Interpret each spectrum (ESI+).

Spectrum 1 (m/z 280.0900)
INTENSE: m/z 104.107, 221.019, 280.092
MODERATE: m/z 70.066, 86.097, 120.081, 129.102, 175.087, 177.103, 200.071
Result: Low-mass fragments fit 129.102 C6H13N2O+, 86.097 C5H12N+, 70.066 C4H8N+. Possible markers: 86.097 (leucine or isoleucine immonium), 70.066 (proline immonium). tR 47 s.

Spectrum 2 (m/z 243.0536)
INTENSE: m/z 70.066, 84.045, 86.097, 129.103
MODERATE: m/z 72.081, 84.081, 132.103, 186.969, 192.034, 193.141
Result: Tentative composition C11H12KN2O2+. This ion alone may not settle the call. tR 52 s.

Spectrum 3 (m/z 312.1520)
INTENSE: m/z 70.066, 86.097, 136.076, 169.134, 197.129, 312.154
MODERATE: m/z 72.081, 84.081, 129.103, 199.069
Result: Low-mass fragments fit 169.134 C9H17N2O+, 129.103 C6H13N2O+, 86.097 C5H12N+, 84.081 C5H10N+, 72.081 C4H10N+, 70.066 C4H8N+. Possible markers: 86.097 (leucine or isoleucine immonium), 70.066 (proline immonium). tR 53 s.

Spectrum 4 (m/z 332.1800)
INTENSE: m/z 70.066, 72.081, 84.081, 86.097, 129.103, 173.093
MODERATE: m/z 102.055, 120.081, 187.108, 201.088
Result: Tentatively Val-Asp-Val, CC(C)C(N)C(=O)NC(CC(=O)O)C(=O)NC(C(=O)O)C(C)C or a related isomer (C14H25N3O6, [M+H]+). Estimated probability 0.58. tR 63 s.
Fragment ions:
m/z 201.088 C8H13N2O4+ (loss of C6H13NO2)
m/z 187.108 C8H15N2O3+ (loss of C6H11NO3)
m/z 173.093 C7H13N2O3+ (loss of C7H13NO3)
m/z 129.103 C6H13N2O+
m/z 120.081 C8H10N+
m/z 102.055 C4H8NO2+
m/z 86.097 C5H12N+
m/z 84.081 C5H10N+
m/z 72.081 C4H10N+
m/z 70.066 C4H8N+
Candidates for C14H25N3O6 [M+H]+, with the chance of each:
Val-Asp-Val, CC(C)C(N)C(=O)NC(CC(=O)O)C(=O)NC(C(=O)O)C(C)C, p=0.58
other, p=0.42

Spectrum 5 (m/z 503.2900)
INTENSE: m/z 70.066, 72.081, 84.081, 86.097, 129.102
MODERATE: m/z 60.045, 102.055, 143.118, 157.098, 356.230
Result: Low-mass fragments fit 157.098 C7H13N2O2+, 143.118 C7H15N2O+, 129.102 C6H13N2O+, 102.055 C4H8NO2+, 86.097 C5H12N+, 84.081 C5H10N+, 72.081 C4H10N+, 70.066 C4H8N+, 60.045 C2H6NO+. Possible markers: 86.097 (leucine or isoleucine immonium), 84.081 (lysine or pipecolate immonium), 70.066 (proline immonium). Formula candidates: C23H43N4O6S+ (score 0.13, explains 91%). tR 122 s.

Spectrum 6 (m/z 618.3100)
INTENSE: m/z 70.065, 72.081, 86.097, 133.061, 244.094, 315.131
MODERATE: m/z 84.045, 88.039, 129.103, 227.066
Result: Ion C25H44N7O11+, likely [M+H]+ of C25H43N7O11; structure open. Likely class: Carboxylic acids and derivatives. Estimated probability 0.88. tR 126 s.
Fragment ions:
m/z 133.061 C4H9N2O3+
m/z 129.103 C6H13N2O+
m/z 88.039 C3H6NO2+
m/z 86.097 C5H12N+
m/z 84.045 C4H6NO+
m/z 72.081 C4H10N+
m/z 70.065 C4H8N+
Candidates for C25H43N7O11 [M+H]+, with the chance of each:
CC(NC(=O)C(CCC(N)=O)NC(=O)C(N)CC(=O)O)C(=O)NC(C(=O)NC(CO)C(=O)NC(C(=O)O)C(C)C)C(C)C (in silico), p=0.15
other, p=0.85

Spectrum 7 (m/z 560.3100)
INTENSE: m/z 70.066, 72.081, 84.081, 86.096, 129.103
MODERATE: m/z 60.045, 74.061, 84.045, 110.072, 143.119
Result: Low-mass fragments fit 143.119 C7H15N2O+, 129.103 C6H13N2O+, 86.096 C5H12N+, 84.081 C5H10N+, 84.045 C4H6NO+, 74.061 C3H8NO+, 72.081 C4H10N+, 70.066 C4H8N+, 60.045 C2H6NO+. Possible markers: 86.096 (leucine or isoleucine immonium), 84.081 (lysine or pipecolate immonium), 84.045 (glutamate or glutamine fragment). tR 133 s.

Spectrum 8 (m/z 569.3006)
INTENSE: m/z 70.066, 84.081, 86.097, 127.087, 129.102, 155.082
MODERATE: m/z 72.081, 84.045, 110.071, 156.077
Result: Low-mass fragments fit 156.077 C6H10N3O2+, 155.082 C7H11N2O2+, 129.102 C6H13N2O+, 127.087 C6H11N2O+, 110.071 C5H8N3+, 86.097 C5H12N+, 84.081 C5H10N+, 84.045 C4H6NO+, 72.081 C4H10N+, 70.066 C4H8N+. Possible markers: 110.071 (histidine immonium), 86.097 (leucine or isoleucine immonium), 84.081 (lysine or pipecolate immonium). tR 138 s.

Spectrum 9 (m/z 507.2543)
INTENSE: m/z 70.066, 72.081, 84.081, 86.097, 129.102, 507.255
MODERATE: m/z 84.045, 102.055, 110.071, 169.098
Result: Low-mass fragments fit 169.098 C8H13N2O2+, 129.102 C6H13N2O+, 110.071 C5H8N3+, 102.055 C4H8NO2+, 86.097 C5H12N+, 84.081 C5H10N+, 84.045 C4H6NO+, 72.081 C4H10N+, 70.066 C4H8N+. Possible markers: 86.097 (leucine or isoleucine immonium), 84.081 (lysine or pipecolate immonium), 84.045 (glutamate or glutamine fragment). tR 138 s.

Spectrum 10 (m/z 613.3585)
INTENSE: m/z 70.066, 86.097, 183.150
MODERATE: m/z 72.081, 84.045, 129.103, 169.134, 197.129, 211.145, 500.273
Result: Ion C28H49N6O9+, likely [M+H]+ of C28H48N6O9; structure open. Estimated probability 0.90. tR 139 s.
Fragment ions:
m/z 500.273 C22H38N5O8+ (loss of C6H11NO)
m/z 211.145 C11H19N2O2+
m/z 197.129 C10H17N2O2+
m/z 183.150 C10H19N2O+
m/z 169.134 C9H17N2O+
m/z 129.103 C6H13N2O+
m/z 86.097 C5H12N+
m/z 84.045 C4H6NO+
m/z 72.081 C4H10N+
m/z 70.066 C4H8N+
Candidates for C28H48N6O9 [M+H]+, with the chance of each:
CC(C)CC(N)C(=O)N1CCCC1C(=O)N1CCCC1C(=O)NC(C(=O)NC(C(=O)NC(CO)C(=O)O)C(C)O)C(C)C (in silico), p=0.11
other, p=0.89

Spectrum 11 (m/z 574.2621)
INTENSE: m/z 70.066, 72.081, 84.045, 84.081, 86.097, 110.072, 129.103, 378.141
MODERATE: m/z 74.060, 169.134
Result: Low-mass fragments fit 169.134 C9H17N2O+, 129.103 C6H13N2O+, 110.072 C5H8N3+, 86.097 C5H12N+, 84.081 C5H10N+, 84.045 C4H6NO+, 74.060 C3H8NO+, 72.081 C4H10N+, 70.066 C4H8N+. Possible markers: 110.072 (histidine immonium), 86.097 (leucine or isoleucine immonium), 84.081 (lysine or pipecolate immonium). Formula candidates: C25H40N3O12+ (score 0.15, explains 97%). tR 141 s.

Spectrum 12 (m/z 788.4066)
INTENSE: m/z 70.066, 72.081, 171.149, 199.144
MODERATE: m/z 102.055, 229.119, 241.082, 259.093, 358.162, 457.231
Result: Low-mass fragments fit 102.055 C4H8NO2+, 72.081 C4H10N+, 70.066 C4H8N+. Possible markers: 70.066 (proline immonium). tR 146 s.

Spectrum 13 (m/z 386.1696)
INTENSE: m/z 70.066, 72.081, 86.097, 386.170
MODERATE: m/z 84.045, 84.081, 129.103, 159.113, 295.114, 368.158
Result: Tentative composition C20H24N3O5+. This ion alone may not settle the call. Estimated probability 0.74. tR 148 s.
Fragment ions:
m/z 386.170 precursor
m/z 159.113 C7H15N2O2+
m/z 129.103 C6H13N2O+
m/z 86.097 C5H12N+
m/z 84.081 C5H10N+
m/z 84.045 C4H6NO+
m/z 72.081 C4H10N+
m/z 70.066 C4H8N+

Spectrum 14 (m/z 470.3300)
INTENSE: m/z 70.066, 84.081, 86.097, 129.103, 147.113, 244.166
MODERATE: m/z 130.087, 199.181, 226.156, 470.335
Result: Low-mass fragments fit 147.113 C6H15N2O2+, 130.087 C6H12NO2+, 129.103 C6H13N2O+, 86.097 C5H12N+, 84.081 C5H10N+, 70.066 C4H8N+. Possible markers: 86.097 (leucine or isoleucine immonium), 84.081 (lysine or pipecolate immonium), 70.066 (proline immonium). tR 152 s.

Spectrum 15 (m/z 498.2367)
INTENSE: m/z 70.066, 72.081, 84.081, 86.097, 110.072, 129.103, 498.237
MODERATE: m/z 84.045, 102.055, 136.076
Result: Tentative composition C28H33N3NaO4+. This ion alone may not settle the call. Estimated probability 0.53. tR 158 s.
Fragment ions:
m/z 498.237 precursor
m/z 136.076 C8H10NO+
m/z 129.103 C6H13N2O+
m/z 110.072 C5H8N3+
m/z 102.055 C4H8NO2+
m/z 86.097 C5H12N+
m/z 84.081 C5H10N+
m/z 84.045 C4H6NO+
m/z 72.081 C4H10N+
m/z 70.066 C4H8N+

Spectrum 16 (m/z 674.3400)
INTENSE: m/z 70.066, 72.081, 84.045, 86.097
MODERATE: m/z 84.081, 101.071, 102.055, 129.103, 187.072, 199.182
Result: Low-mass fragments fit 129.103 C6H13N2O+, 102.055 C4H8NO2+, 101.071 C4H9N2O+, 86.097 C5H12N+, 84.081 C5H10N+, 84.045 C4H6NO+, 72.081 C4H10N+, 70.066 C4H8N+. Possible markers: 86.097 (leucine or isoleucine immonium), 84.045 (glutamate or glutamine fragment), 70.066 (proline immonium). tR 158 s.

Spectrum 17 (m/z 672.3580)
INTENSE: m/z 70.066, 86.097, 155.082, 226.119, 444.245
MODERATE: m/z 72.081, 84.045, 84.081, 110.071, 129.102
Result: Tentative composition C29H50N7O11+. Estimated probability 0.62. tR 166 s.
Fragment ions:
m/z 226.119 C10H16N3O3+
m/z 155.082 C7H11N2O2+
m/z 129.102 C6H13N2O+
m/z 110.071 C5H8N3+
m/z 86.097 C5H12N+
m/z 84.081 C5H10N+
m/z 84.045 C4H6NO+
m/z 72.081 C4H10N+
m/z 70.066 C4H8N+

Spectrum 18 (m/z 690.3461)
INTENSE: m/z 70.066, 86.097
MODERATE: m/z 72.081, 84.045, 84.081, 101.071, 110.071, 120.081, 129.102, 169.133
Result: The ion is C32H48N7O10+. A better scan would help confirm this. Estimated probability 0.95. tR 181 s.
Fragment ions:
m/z 169.133 C9H17N2O+
m/z 129.102 C6H13N2O+
m/z 120.081 C8H10N+
m/z 110.071 C5H8N3+
m/z 101.071 C4H9N2O+
m/z 86.097 C5H12N+
m/z 84.081 C5H10N+
m/z 84.045 C4H6NO+
m/z 72.081 C4H10N+
m/z 70.066 C4H8N+

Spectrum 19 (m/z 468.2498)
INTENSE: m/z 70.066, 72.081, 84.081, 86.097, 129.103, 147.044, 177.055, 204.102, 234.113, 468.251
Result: Tentatively COc1cc(C=CC(=O)N(CCCCN)CCCNC(=O)C=Cc2ccc(O)cc2)ccc1O or a related isomer (C26H33N3O5, [M+H]+). Likely class: Cinnamic acids and derivatives. Estimated probability 0.52. tR 182 s.
Fragment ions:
m/z 468.251 precursor
m/z 234.113 C13H16NO3+
m/z 204.102 C12H14NO2+
m/z 177.055 C10H9O3+
m/z 147.044 C9H7O2+
m/z 129.103 C6H13N2O+
m/z 86.097 C5H12N+
m/z 84.081 C5H10N+
m/z 72.081 C4H10N+
m/z 70.066 C4H8N+
Candidates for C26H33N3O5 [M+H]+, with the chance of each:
COc1cc(C=CC(=O)N(CCCCN)CCCNC(=O)C=Cc2ccc(O)cc2)ccc1O, p=0.09
COc1cc(C=CC(=O)NCCCCNCCCNC(=O)C=Cc2ccc(O)cc2)ccc1O, p=0.07
COc1cc(C=CC(=O)NCCCN(CCCCN)C(=O)C=Cc2ccc(O)cc2)ccc1O, p=0.06
COc1cc(C=CC(=O)NCCCNCCCCNC(=O)C=Cc2ccc(O)cc2)ccc1O, p=0.06
other, p=0.72

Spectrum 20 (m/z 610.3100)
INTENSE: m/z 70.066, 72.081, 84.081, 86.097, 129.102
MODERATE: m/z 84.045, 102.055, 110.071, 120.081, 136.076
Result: Low-mass fragments fit 136.076 C8H10NO+, 129.102 C6H13N2O+, 120.081 C8H10N+, 110.071 C5H8N3+, 102.055 C4H8NO2+, 86.097 C5H12N+, 84.081 C5H10N+, 84.045 C4H6NO+, 72.081 C4H10N+, 70.066 C4H8N+. Possible markers: 136.076 (tyrosine immonium), 120.081 (phenylalanine immonium), 110.071 (histidine immonium). Formula candidates: C31H45N3NaO8+ (score 0.09, explains 95%). tR 190 s.

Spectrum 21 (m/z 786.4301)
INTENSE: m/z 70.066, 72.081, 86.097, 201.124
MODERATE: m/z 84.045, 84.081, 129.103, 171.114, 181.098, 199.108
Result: Low-mass fragments fit 129.103 C6H13N2O+, 86.097 C5H12N+, 84.081 C5H10N+, 84.045 C4H6NO+, 72.081 C4H10N+, 70.066 C4H8N+. Possible markers: 86.097 (leucine or isoleucine immonium), 84.081 (lysine or pipecolate immonium), 84.045 (glutamate or glutamine fragment). tR 192 s.

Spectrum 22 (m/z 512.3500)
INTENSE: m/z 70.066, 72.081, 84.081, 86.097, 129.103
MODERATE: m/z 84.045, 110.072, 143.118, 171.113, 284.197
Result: Low-mass fragments fit 171.113 C8H15N2O2+, 143.118 C7H15N2O+, 129.103 C6H13N2O+, 110.072 C5H8N3+, 86.097 C5H12N+, 84.081 C5H10N+, 84.045 C4H6NO+, 72.081 C4H10N+, 70.066 C4H8N+. Possible markers: 86.097 (leucine or isoleucine immonium), 84.081 (lysine or pipecolate immonium), 84.045 (glutamate or glutamine fragment). Formula candidates: C30H46N3O4+ (score 0.09, explains 98%). tR 194 s.

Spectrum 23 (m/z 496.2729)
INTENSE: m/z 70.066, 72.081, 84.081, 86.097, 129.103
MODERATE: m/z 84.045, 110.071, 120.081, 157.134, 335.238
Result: Ion C26H42NO6S+, likely [M+H]+ of C26H41NO6S; structure open. Likely class: Steroids and steroid derivatives. A better scan would help confirm this. Estimated probability 0.78. tR 200 s.
Fragment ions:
m/z 335.238 C24H31O+ (loss of C2H11NO5S)
m/z 120.081 C8H10N+
m/z 86.097 C5H12N+
m/z 84.081 C5H10N+
m/z 84.045 C4H6NO+
m/z 72.081 C4H10N+
m/z 70.066 C4H8N+

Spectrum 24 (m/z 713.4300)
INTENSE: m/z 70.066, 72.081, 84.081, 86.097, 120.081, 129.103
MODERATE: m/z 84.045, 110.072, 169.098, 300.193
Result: Low-mass fragments fit 169.098 C8H13N2O2+, 129.103 C6H13N2O+, 120.081 C8H10N+, 110.072 C5H8N3+, 86.097 C5H12N+, 84.081 C5H10N+, 84.045 C4H6NO+, 72.081 C4H10N+, 70.066 C4H8N+. Possible markers: 120.081 (phenylalanine immonium), 110.072 (histidine immonium), 86.097 (leucine or isoleucine immonium). tR 206 s.

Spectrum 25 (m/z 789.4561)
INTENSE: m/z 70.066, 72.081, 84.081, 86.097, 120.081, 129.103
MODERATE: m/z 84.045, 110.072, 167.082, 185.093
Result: Low-mass fragments fit 167.082 C8H11N2O2+, 129.103 C6H13N2O+, 120.081 C8H10N+, 110.072 C5H8N3+, 86.097 C5H12N+, 84.081 C5H10N+, 84.045 C4H6NO+, 72.081 C4H10N+, 70.066 C4H8N+. Possible markers: 120.081 (phenylalanine immonium), 110.072 (histidine immonium), 86.097 (leucine or isoleucine immonium). tR 208 s.

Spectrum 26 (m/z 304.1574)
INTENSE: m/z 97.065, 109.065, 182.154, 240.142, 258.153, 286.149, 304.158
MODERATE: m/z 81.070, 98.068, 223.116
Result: Ion C14H26NO4S+, likely [M+H]+ of C14H25NO4S; structure open. Estimated probability 0.83. tR 213 s.
Fragment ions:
m/z 304.158 precursor
m/z 286.149 C14H24NO3S+ (loss of H2O)
m/z 258.153 C13H24NO2S+ (loss of CH2O2)
m/z 240.142 C13H22NOS+ (loss of CH2O2 + H2O)
m/z 223.116 C13H19OS+ (loss of CH7NO3)
m/z 182.154 C11H20NO+ (loss of C3H6O3S)
m/z 109.065 C7H9O+ (loss of C7H17NO3S)
m/z 97.065 C6H9O+
m/z 81.070 C6H9+
Candidates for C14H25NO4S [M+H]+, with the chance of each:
O=C(O)CCCCCCCCCC1NC(C(=O)O)CS1 (in silico), p=0.16
other, p=0.84

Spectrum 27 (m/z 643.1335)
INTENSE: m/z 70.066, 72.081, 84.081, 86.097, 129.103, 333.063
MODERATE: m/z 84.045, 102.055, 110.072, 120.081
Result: [2M+Na]+ of C12H14N4O4S; best candidate, uncertain: Sulfadimethoxine, COc1cc(NS(=O)(=O)c2ccc(N)cc2)nc(OC)n1. This ion alone may not settle the call. Estimated probability 0.58. tR 217 s.
Fragment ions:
m/z 129.103 C6H13N2O+
m/z 120.081 C8H10N+
m/z 110.072 C5H8N3+
m/z 102.055 C4H8NO2+
m/z 86.097 C5H12N+
m/z 84.081 C5H10N+
m/z 84.045 C4H6NO+
m/z 72.081 C4H10N+
m/z 70.066 C4H8N+

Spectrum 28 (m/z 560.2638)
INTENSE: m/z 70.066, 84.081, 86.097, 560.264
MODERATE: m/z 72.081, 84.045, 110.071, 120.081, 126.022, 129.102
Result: Low-mass fragments fit 120.081 C8H10N+, 110.071 C5H8N3+, 86.097 C5H12N+, 84.081 C5H10N+, 84.045 C4H6NO+, 72.081 C4H10N+, 70.066 C4H8N+. Possible markers: 120.081 (phenylalanine immonium), 110.071 (histidine immonium), 86.097 (leucine or isoleucine immonium). tR 222 s.

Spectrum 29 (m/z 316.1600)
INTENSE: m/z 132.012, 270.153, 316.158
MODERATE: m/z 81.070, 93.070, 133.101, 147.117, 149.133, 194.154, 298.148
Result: Ion C15H26NO4S+, likely [M+H]+ of C15H25NO4S; structure open. Likely class: Carboxylic acids and derivatives. Estimated probability 0.79. tR 225 s.
Fragment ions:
m/z 316.158 precursor
m/z 298.148 C15H24NO3S+ (loss of H2O)
m/z 270.153 C14H24NO2S+ (loss of CH2O2)
m/z 194.154 C12H20NO+ (loss of C3H6O3S)
m/z 149.133 C11H17+ (loss of C4H9NO4S)
m/z 147.117 C11H15+ (loss of C4H11NO4S)
m/z 133.101 C10H13+ (loss of C5H13NO4S)
m/z 132.012 C4H6NO2S+ (loss of C11H20O2)
m/z 93.070 C7H9+
m/z 81.070 C6H9+
Candidates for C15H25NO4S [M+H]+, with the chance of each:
O=C(O)CCCCCCC=CCCC1NC(C(=O)O)CS1 (in silico), p=0.11
other, p=0.89

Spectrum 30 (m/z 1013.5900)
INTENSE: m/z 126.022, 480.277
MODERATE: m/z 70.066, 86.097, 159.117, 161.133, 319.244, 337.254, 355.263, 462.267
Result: Low-mass fragments fit 161.133 C12H17+, 159.117 C12H15+, 86.097 C5H12N+, 70.066 C4H8N+. tR 227 s.

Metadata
Species: Mus musculus
MS platform: Q Exactive
Study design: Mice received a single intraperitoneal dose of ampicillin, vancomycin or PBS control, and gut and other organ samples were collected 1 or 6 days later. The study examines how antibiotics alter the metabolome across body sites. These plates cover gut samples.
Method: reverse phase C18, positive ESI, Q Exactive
Extract: methanol-water (1:1)
Dataset: ABX 3D Mouse Plates 1-16
